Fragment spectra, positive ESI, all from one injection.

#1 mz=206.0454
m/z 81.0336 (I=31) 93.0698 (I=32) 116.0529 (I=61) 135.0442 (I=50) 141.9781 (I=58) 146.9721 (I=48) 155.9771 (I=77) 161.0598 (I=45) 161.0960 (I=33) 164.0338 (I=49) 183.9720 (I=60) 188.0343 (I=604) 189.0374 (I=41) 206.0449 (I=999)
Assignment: Best ion formula, uncertain: C10H8NO4+. Confidence 0.80. Elutes at 17 s.
Peak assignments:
- 206.0449 C10H8NO4+ (precursor)
- 188.0343 C10H6NO3+ (H2O lost)
- 164.0338 C8H6NO3+ (C2H2O lost)
- 135.0442 C8H7O2+ (C2HNO2 lost)
- 81.0336 C5H5O+

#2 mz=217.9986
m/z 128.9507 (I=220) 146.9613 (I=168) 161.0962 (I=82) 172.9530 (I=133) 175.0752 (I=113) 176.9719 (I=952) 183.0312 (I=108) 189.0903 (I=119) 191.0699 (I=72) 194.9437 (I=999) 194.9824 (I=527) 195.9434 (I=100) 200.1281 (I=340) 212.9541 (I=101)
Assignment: Likely iron adduct ion: FeC5H10N2O4+. Confidence 0.85. Elutes at 20 s.

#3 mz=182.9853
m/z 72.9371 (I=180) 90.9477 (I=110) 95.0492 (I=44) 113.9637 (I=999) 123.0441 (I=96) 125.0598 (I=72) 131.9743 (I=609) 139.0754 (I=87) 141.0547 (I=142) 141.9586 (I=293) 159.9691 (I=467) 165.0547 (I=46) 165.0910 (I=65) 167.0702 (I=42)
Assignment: Likely inorganic or metal-containing ion. Confidence 0.80. Elutes at 21 s.

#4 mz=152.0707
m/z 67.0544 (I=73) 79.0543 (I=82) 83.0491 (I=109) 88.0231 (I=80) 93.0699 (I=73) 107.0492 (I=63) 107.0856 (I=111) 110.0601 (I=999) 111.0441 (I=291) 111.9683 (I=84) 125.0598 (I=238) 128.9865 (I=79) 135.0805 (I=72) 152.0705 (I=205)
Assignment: Likely formula C8H9NO2 ([M+H]+, ion C8H10NO2+). Confidence 0.76. Elutes at 22 s.
Chance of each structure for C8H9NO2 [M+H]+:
- Acetaminophen, CC(=O)Nc1ccc(O)cc1: 0.34
- 2-Acetamidophenol, CC(=O)Nc1ccccc1O: 0.14
- 3-Acetamidophenol, CC(=O)Nc1cccc(O)c1: 0.08
- other: 0.44
Peak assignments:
- 152.0705 C8H10NO2+ (precursor)
- 125.0598 C7H9O2+ (HCN lost)
- 111.0441 C6H7O2+ (C2H3N lost)
- 110.0601 C6H8NO+ (C2H2O lost)
- 107.0492 C7H7O+ (CH3NO lost)
- 93.0699 C7H9+ (CHNO2 lost)
- 83.0491 C5H7O+ (C3H3NO lost)
- 79.0543 C6H7+ (C2H3NO2 lost)
- 67.0544 C5H7+ (C3H3NO2 lost)

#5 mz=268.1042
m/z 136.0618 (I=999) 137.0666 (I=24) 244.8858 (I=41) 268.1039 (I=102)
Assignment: Likely Adenosine, Nc1ncnc2c1ncn2C1OC(CO)C(O)C1O or a close isomer (C10H13N5O4, [M+H]+). Class: Purine nucleosides. Confidence 0.73. Elutes at 23 s.
Chance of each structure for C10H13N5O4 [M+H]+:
- Adenosine, Nc1ncnc2c1ncn2C1OC(CO)C(O)C1O: 0.38
- other: 0.62
Peak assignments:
- 268.1039 C10H14N5O4+ (precursor)
- 136.0618 C5H6N5+

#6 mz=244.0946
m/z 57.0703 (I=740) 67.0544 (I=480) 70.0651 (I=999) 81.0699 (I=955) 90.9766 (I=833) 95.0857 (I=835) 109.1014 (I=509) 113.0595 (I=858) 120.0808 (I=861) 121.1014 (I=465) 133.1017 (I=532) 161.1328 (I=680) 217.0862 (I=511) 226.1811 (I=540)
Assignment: Best ion formula, uncertain: C12H15NNaO3+. Another ion of the same compound would help confirm this. Confidence 0.87. Elutes at 24 s.
Peak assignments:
- 133.1017 C10H13+
- 121.1014 C9H13+
- 120.0808 C8H10N+
- 113.0595 C6H9O2+
- 109.1014 C8H13+
- 95.0857 C7H11+
- 81.0699 C6H9+
- 70.0651 C4H8N+
- 67.0544 C5H7+
- 57.0703 C4H9+

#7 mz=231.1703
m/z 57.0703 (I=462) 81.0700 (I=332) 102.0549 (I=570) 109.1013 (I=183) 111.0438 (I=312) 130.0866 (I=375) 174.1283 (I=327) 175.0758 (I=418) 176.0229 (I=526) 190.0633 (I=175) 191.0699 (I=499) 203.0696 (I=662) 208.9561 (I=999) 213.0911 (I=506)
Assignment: The ion is C11H23N2O3+. A better scan would help confirm this. Elutes at 24 s.

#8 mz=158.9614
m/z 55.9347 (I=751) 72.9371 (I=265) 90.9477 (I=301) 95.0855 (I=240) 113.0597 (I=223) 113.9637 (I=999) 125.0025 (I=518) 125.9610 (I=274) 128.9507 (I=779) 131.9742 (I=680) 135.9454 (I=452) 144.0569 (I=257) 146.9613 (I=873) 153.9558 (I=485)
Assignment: Likely iron adduct ion: FeC3H5NO3+. Confidence 0.97. Elutes at 26 s.

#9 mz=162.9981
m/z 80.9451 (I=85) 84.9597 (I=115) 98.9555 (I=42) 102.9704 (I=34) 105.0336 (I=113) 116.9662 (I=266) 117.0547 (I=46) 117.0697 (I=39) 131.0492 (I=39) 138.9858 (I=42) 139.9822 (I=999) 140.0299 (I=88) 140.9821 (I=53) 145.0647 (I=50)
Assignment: Likely inorganic or metal-containing ion. Confidence 0.80. Elutes at 26 s.

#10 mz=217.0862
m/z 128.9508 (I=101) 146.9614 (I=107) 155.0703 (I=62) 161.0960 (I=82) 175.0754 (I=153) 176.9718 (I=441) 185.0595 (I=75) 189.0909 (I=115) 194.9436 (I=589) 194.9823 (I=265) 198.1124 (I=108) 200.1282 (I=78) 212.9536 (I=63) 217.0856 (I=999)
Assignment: The ion is C13H13O3+. Another ion of the same compound would help confirm this. Elutes at 27 s.

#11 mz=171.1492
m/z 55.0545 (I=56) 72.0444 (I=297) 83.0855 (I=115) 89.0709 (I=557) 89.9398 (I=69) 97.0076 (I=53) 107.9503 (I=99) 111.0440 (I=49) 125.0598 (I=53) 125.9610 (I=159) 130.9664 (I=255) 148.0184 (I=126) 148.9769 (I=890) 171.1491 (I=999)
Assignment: Best ion formula, uncertain: C9H19N2O+. Elutes at 28 s.

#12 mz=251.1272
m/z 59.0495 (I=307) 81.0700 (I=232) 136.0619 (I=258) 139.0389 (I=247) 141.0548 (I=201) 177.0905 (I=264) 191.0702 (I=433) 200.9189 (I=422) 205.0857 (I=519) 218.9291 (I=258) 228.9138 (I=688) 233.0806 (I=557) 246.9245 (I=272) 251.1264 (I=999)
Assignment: The ion is C14H19O4+. Confidence 0.99. Elutes at 28 s.
Peak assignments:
- 251.1264 C14H19O4+ (precursor)
- 205.0857 C12H13O3+ (C2H6O lost)
- 191.0702 C11H11O3+ (C3H8O lost)
- 177.0905 C11H13O2+ (C3H6O2 lost)
- 141.0548 C7H9O3+
- 139.0389 C7H7O3+
- 81.0700 C6H9+
- 59.0495 C3H7O+

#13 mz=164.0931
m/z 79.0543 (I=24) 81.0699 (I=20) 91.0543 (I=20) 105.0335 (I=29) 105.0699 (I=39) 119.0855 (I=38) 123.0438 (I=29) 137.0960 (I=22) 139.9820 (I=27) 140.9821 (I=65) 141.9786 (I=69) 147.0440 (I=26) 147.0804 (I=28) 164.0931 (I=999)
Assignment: Best ion formula, uncertain: C7H10N5+. This spectrum alone may not be enough to confirm it. Elutes at 30 s.

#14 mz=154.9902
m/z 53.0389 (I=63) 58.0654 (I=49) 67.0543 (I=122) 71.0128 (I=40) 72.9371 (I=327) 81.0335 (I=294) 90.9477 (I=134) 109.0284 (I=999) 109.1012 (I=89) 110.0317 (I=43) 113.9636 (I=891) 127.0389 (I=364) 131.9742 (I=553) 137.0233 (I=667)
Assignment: Likely iron adduct ion: FeC4H7N2O+. Confidence 0.93. Elutes at 30 s.

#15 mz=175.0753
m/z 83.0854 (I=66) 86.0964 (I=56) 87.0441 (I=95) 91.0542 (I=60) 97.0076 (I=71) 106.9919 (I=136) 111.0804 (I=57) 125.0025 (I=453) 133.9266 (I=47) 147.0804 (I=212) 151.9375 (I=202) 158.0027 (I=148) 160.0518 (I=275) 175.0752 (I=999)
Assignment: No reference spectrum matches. No formula scored well. Mass differences fit CO to 147.0804. Low-mass fragments fit 111.0804 C7H11O+, 91.0542 C7H7+, 86.0964 C5H12N+. Elutes at 30 s.

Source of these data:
Sample origin: Alternaria
Instrument: Q Exactive
Preparation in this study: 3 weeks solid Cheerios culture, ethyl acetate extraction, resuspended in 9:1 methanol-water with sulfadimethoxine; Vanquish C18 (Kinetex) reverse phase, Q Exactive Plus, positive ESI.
Run details: material: fungal culture extract; method: C18 reverse phase, positive ESI, Q Exactive; extract: ethyl acetate; time: 3 weeks
Study: Chemical and Genetic Fungal Diversity
Keywords: LCMS, ALTERNARIA
Repository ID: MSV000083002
